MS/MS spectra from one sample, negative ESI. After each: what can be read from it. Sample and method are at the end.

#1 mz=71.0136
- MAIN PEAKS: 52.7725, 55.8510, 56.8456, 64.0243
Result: Best ion formula, uncertain: C3H3O2-. This ion alone may not settle the call. Much of the strong signal is not assigned to this ion. Eluted at 2.3 min. Energy setting: 35.

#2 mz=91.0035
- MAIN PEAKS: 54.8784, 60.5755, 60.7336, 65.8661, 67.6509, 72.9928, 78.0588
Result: Best ion formula, uncertain: C2H3O4-. A better scan would help confirm this. Much of the strong signal is not assigned to this ion. Eluted at 2.2 min. Energy setting: 35.

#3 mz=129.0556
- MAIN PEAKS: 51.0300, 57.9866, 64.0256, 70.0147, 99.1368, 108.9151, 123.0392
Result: The ion is C6H9O3-. A better scan would help confirm this. Much of the strong signal is not assigned to this ion. Eluted at 2.2 min. Energy setting: 35.

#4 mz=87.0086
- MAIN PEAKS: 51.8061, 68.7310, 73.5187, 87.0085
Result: Best ion formula, uncertain: C3H3O3-. A better scan would help confirm this. Eluted at 2.2 min. Energy setting: 35.

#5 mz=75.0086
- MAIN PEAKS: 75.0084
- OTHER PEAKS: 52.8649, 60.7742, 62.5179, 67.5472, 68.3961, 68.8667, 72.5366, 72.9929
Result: The ion is C2H3O3-. A better scan would help confirm this. Eluted at 2.3 min. Energy setting: 35.

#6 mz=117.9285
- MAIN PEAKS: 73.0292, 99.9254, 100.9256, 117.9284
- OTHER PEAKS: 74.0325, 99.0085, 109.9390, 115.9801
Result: Likely inorganic or metal-containing ion. A better scan would help confirm this. Confidence 0.78. Eluted at 2.2 min. Energy setting: 35.

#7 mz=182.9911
- MAIN PEAKS: 71.0135 [C3H3O2-], 115.0033 [C4H3O4- (CHNaO2 lost)]
- OTHER PEAKS: 57.9754, 58.9639, 92.9046, 142.8151, 169.9968
Result: [M-H+HCOONa]- of C4H4O4; best candidate, uncertain: Fumaric acid, O=C(O)C=CC(=O)O. This ion alone may not settle the call. Confidence 0.60. Eluted at 2.2 min. Energy setting: 35.

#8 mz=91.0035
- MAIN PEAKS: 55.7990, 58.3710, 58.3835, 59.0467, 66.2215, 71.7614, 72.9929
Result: Best ion formula, uncertain: C2H3O4-. A better scan would help confirm this. Much of the strong signal is not assigned to this ion. Eluted at 2.3 min. Energy setting: 35.

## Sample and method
Source: Homo sapiens
MS platform: Thermo Fusion Tribrid Orbitrap
This injection: clinical group: non-IBD control; material: colon biopsy; treatment: none (non-IBD control); factor: Control; chromatography: Reversed phase; ACQUITY UPLC CSH C18 (100 x 1 mm, 1.7 um); sample source: Biopsy
Dataset: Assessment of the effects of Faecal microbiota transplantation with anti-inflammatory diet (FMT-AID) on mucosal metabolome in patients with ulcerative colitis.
